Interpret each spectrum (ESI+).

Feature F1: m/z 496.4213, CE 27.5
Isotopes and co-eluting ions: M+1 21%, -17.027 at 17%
57.0708 [11] C4H9+
61.0795 [9]
80.9485 [8]
89.0604 [100]
94.0684 [7]
95.0553 [9]
97.0069 [22]
120.8816 [8]
133.0862 [62]
149.1170 [17] C7H17O3+
164.9208 [16]
177.1125 [26]
232.9083 [10]
239.1500 [8] C10H23O6+
268.8547 [7]
283.1754 [19] C12H27O7+
307.0369 [7]
333.9315 [9]
388.7547 [7]
435.7462 [7]
Ion C26H58NO7+, likely [M+NH4]+ of C26H54O7; structure open. A better scan would help confirm this. Eluted at 5.2 min.
Chance of each structure for C26H54O7 [M+NH4]+: 3,6,9,12,15,18-Hexaoxadotriacontan-1-ol, CCCCCCCCCCCCCCOCCOCCOCCOCCOCCOCCO 0.28; CCCCCCCCCCCCC(C)OCCOCCOCCOCCOCCOCCO (in silico) 0.05; not listed 0.67

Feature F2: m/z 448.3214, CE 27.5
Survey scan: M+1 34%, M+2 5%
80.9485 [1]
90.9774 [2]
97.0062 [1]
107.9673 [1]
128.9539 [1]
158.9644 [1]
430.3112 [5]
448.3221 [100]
Losses from the precursor: H2O to 430.3112. Ranked ion formulas (unconfirmed): C30H42NO2+ 0.71. Top candidate: [M+H]+ of C30H41NO2. Eluted at 5.2 min.

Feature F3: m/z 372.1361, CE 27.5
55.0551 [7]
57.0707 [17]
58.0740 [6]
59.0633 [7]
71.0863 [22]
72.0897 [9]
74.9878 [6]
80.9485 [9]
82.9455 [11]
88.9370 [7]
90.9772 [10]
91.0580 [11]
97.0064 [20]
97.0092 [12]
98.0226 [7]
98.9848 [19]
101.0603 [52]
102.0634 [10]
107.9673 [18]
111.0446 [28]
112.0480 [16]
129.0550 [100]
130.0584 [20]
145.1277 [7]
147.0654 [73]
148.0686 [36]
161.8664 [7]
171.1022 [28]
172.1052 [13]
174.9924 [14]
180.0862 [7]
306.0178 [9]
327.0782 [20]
By mass alone: 171.1022 C9H15O3+, 129.0550 C6H9O3+, 111.0446 C6H7O2+, 101.0603 C5H9O2+, 71.0863 C5H11+, 57.0707 C4H9+. The spectrum may be mixed. Eluted at 5.2 min.

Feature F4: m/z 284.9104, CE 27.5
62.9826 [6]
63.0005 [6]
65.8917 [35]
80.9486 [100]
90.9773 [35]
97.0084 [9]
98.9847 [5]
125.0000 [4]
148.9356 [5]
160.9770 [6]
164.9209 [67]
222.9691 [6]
Likely inorganic or metal-containing ion. The spectrum may be mixed. Eluted at 5.3 min.

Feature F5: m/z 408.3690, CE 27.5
57.0707 [16] C4H9+
61.0831 [7]
71.0863 [12] C5H11+
85.1020 [10] C6H13+
87.0444 [8] C4H7O2+
89.0604 [98]
90.9773 [31]
91.0799 [8]
95.9628 [9]
97.0067 [45]
97.0096 [16]
106.1376 [9]
107.0708 [16] C4H11O3+
133.0862 [79]
149.0235 [13]
151.0969 [18] C6H15O4+
164.9208 [39]
171.9524 [9]
177.1128 [20]
195.1230 [100] C8H19O5+
212.7840 [8]
222.8796 [13]
224.8758 [13]
251.0470 [96]
257.8249 [10]
282.8324 [8]
328.2907 [9]
348.0484 [10]
Tentative composition C22H50NO5+. The spectrum may be mixed. Eluted at 5.3 min.
Chance of each structure for C22H46O5 [M+NH4]+: 2-[2-[2-(2-tetradecoxyethoxy)ethoxy]ethoxy]ethanol, CCCCCCCCCCCCCCOCCOCCOCCOCCO 0.39; CCCCCCCCCCCCC(C)OCCOCCOCCOCCO (in silico) 0.03; not listed 0.58

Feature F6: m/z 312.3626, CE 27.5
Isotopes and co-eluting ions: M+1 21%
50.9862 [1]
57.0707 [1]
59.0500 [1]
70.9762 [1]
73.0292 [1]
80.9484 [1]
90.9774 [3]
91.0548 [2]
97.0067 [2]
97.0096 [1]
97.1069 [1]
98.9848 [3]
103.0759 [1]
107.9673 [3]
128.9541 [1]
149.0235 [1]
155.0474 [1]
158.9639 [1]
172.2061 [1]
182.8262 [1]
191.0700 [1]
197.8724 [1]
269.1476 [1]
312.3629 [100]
Tentative composition C21H46N+. The call may need more than this one scan. Eluted at 5.5 min.

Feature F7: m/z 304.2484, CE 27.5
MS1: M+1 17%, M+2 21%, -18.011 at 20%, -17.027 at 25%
69.0707 [18] C5H9+
72.9061 [4]
82.9455 [13]
90.9774 [26]
91.0548 [6] C7H7+
97.0074 [25]
111.1173 [100] C8H15+ (loss of C8H19NO4)
113.0602 [9] C6H9O2+ (loss of C10H25NO2)
121.1550 [4]
199.1696 [11] C12H23O2+ (loss of C4H11NO2)
212.2373 [5] C14H30N+ (loss of C2H4O4)
294.6789 [5]
[M+NH4]+ of C16H30O4; best candidate, uncertain: 2,2,4-Trimethyl-1,3-pentadienol diisobutyrate, CC(C)C(=O)OCC(C)(C)C(OC(=O)C(C)C)C(C)C. Class: Carboxylic acids and derivatives. Eluted at 5.7 min.
Chance of each structure for C16H30O4 [M+NH4]+: 2,2,4-Trimethyl-1,3-pentadienol diisobutyrate, CC(C)C(=O)OCC(C)(C)C(OC(=O)C(C)C)C(C)C 0.62; not listed 0.38

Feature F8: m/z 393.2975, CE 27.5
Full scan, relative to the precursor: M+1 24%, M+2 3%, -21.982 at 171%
71.0863 [1] C5H11+
97.0081 [2]
149.0235 [2]
150.0271 [1]
281.1727 [7] C14H26NaO4+ (loss of C8H16)
393.2982 [100] C22H42NaO4+ (precursor)
[M+Na]+ of C22H42O4; best candidate, uncertain: Di(2-ethylhexyl) adipate, CCCCC(CC)COC(=O)CCCCC(=O)OCC(CC)CCCC. Class: Fatty Acyls. Eluted at 5.7 min.
Chance of each structure for C22H42O4 [M+Na]+: Di(2-ethylhexyl) adipate, CCCCC(CC)COC(=O)CCCCC(=O)OCC(CC)CCCC 0.60; Dioctyl adipate, CCCCCCCCOC(=O)CCCCC(=O)OCCCCCCCC 0.05; not listed 0.35

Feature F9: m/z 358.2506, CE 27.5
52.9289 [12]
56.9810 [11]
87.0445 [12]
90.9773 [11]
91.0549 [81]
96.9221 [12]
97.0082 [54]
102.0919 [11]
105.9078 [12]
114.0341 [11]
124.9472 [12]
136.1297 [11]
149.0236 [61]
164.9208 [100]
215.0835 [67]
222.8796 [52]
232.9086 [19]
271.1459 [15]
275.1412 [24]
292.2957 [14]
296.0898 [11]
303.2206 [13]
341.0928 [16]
By mass alone: 102.0919 C5H12NO+, 91.0549 C7H7+, 87.0445 C4H7O2+. Often a marker: 91.0549 (benzyl or tropylium); isomers are possible. The spectrum may be mixed. Eluted at 5.9 min.

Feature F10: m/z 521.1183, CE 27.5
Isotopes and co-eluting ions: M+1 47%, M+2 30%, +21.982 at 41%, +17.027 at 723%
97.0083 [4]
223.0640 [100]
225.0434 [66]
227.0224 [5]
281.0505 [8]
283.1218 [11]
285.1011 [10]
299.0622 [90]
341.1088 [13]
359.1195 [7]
Likely siloxane background ion. Eluted at 5.9 min.

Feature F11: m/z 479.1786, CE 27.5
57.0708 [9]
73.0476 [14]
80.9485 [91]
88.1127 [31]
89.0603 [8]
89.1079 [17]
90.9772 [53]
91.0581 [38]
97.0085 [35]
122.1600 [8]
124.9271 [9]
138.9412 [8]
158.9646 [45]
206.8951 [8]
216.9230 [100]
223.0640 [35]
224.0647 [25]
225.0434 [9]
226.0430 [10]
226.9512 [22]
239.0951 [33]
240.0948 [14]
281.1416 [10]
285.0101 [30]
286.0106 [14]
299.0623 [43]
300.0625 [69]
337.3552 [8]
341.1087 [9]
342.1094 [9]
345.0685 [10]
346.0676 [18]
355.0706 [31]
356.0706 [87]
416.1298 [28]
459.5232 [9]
By mass alone: 89.1079 C4H13N2+, 89.0603 C4H9O2+, 88.1127 C5H14N+. Eluted at 6.0 min.

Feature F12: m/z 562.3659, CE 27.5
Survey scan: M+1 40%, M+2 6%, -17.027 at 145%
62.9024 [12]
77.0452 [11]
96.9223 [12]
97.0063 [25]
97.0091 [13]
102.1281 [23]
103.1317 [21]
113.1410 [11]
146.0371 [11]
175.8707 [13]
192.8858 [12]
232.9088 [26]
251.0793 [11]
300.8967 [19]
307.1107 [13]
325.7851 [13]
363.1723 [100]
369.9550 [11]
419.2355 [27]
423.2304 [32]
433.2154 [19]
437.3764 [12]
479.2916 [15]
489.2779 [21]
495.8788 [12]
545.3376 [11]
By mass alone: 102.1281 C6H16N+. Ranked ion formulas (unconfirmed): C34H48N3O4+ 0.17. Eluted at 6.0 min.

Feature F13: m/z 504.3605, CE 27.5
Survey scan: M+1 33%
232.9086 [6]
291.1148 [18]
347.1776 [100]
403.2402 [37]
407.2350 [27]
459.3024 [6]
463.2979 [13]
Ranked ion formulas (unconfirmed): C30H51NO3P+ 0.26. Eluted at 6.0 min.

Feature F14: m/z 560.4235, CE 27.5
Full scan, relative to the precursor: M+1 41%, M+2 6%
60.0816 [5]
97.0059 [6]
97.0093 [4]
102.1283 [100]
By mass alone: 102.1283 C6H16N+, 60.0816 C3H10N+. Eluted at 6.2 min.

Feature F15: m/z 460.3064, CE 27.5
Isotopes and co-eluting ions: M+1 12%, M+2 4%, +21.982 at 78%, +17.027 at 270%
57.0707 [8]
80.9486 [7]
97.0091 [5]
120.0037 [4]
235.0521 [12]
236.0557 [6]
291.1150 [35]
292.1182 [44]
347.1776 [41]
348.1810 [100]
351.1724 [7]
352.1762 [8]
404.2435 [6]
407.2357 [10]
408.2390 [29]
Tentative composition C28H44O3P+. What was isolated is the M+1 isotope of that ion. Eluted at 6.3 min.

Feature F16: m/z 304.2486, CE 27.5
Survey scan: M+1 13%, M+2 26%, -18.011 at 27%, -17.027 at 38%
51.9150 [4]
69.0707 [21] C5H9+
71.0499 [5] C4H7O+ (*C(=O)C(C)C)
73.0291 [4] C3H5O2+
80.9486 [5]
82.9456 [11]
90.9772 [26]
97.0067 [12]
111.1173 [100] C8H15+ (loss of C8H19NO4)
138.8302 [4]
151.0895 [5]
154.1223 [5] C9H16NO+ (loss of C7H18O3)
199.1698 [14] C12H23O2+ (loss of C4H11NO2)
286.9611 [5]
Likely 2,2,4-Trimethyl-1,3-pentadienol diisobutyrate, CC(C)C(=O)OCC(C)(C)C(OC(=O)C(C)C)C(C)C (C16H30O4, [M+NH4]+). Class: Carboxylic acids and derivatives. A better scan would help confirm this. Eluted at 6.4 min.
Chance of each structure for C16H30O4 [M+NH4]+: 2,2,4-Trimethyl-1,3-pentadienol diisobutyrate, CC(C)C(=O)OCC(C)(C)C(OC(=O)C(C)C)C(C)C 0.83; not listed 0.17

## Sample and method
Organism: Homo sapiens
MS platform: Thermo Q Exactive Orbitrap
Material: Adipocyte spheroids
Method: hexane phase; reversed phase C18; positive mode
Strain: TERT-hWA
Time: day 19
Extract: hexane phase
Treatment: adipogenic differentiation cocktail
Data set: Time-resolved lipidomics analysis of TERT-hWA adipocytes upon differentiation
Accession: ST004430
